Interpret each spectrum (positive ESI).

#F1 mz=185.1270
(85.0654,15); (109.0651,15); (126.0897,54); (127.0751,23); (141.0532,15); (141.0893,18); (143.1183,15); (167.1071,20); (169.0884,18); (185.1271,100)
Small ions: 143.1183 C7H15N2O+, 127.0751 C7H11O2+, 109.0651 C7H9O+. Retention 0.7 min.

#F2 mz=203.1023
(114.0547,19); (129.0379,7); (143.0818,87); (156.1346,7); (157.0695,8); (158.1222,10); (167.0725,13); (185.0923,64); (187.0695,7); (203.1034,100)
Precursor loses H2O to 185.0923, C2H4O2 to 143.0818. Tentative formulas, best first: C8H15N2O4+ (score 0.74, explains 44%). If right, neutral C8H14N2O4, [M+H]+. Under C8H15N2O4+: main product ions: 185.0923 C8H13N2O3+, 143.0818 C6H11N2O2+, 114.0547 C5H8NO2+. Retention 0.5 min.

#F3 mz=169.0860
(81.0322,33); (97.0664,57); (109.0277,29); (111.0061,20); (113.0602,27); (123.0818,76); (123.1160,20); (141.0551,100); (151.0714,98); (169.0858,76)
Ion C9H13O3+, likely [M+H]+ of C9H12O3; structure open. Retention 1.4 min.

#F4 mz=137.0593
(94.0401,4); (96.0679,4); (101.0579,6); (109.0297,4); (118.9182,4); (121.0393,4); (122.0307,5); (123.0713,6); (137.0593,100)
Tentative composition C8H9O2+. This scan alone may not settle the call. Retention 0.5 min.

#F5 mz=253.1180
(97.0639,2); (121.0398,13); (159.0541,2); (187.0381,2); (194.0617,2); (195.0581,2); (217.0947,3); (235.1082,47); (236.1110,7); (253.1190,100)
Ion C12H17N2O4+, likely [M+H]+ of C12H16N2O4; structure open. This scan alone may not settle the call. (p = 0.82). Retention 0.8 min.
Peaks: 121.0398 C6H5N2O+; 235.1082 C12H15N2O3+ (H2O lost); 253.1190 C12H17N2O4+ precursor

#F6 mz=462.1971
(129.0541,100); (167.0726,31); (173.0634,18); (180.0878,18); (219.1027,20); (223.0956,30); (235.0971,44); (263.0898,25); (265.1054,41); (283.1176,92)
Tentative composition C20H32NO11+. (p = 0.59). Retention 1.5 min.
Peaks: 129.0541 C6H9O3+; 167.0726 C12H9N+•; 180.0878 C6H14NO5+; 219.1027 C13H15O3+; 235.0971 C13H15O4+; 283.1176 C14H19O6+

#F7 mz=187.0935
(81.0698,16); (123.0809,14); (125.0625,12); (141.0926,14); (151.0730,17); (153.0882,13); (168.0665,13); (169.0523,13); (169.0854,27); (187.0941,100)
Precursor loses 2 H2O to 151.0730. Retention 0.6 min.

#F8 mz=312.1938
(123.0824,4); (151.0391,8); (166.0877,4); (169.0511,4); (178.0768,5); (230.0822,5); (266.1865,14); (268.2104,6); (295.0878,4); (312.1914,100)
Small ions: 169.0511 C9H5N4+. Retention 1.1 min.

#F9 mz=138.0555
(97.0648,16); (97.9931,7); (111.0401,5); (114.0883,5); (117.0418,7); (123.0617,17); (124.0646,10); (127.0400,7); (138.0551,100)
Ion formula C7H8NO2+; adduct and structure open. This scan alone may not settle the call. Retention 1.1 min.

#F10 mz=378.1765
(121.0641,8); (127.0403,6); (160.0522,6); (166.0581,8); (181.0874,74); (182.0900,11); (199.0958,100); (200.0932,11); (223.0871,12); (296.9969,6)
Tentative composition C16H28NO9+. This scan alone may not settle the call. Retention 1.5 min.

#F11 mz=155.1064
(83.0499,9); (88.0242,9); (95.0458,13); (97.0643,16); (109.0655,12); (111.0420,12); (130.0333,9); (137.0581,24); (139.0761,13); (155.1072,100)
Tentative composition C9H15O2+. Retention 1.2 min.

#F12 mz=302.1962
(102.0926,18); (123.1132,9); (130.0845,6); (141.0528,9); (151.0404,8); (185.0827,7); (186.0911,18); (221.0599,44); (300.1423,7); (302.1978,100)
Ion formula C15H28NO5+; adduct and structure open. This scan alone may not settle the call. Retention 0.8 min.

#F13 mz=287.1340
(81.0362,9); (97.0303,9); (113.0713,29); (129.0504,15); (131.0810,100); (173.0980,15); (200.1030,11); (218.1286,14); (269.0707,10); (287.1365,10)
Small ions: 113.0713 C5H9N2O+. Retention 0.8 min.

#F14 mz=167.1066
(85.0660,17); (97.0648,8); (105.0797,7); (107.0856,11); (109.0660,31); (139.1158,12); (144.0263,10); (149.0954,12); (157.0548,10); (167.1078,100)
Ion formula C10H15O2+; adduct and structure open. Retention 1.3 min.

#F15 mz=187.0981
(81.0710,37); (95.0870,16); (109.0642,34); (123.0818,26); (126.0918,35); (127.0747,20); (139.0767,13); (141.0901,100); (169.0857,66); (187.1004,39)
Precursor loses CH2O2 + H2O to 123.0818. Small ions: 126.0918 C7H12NO+. Retention 0.8 min.
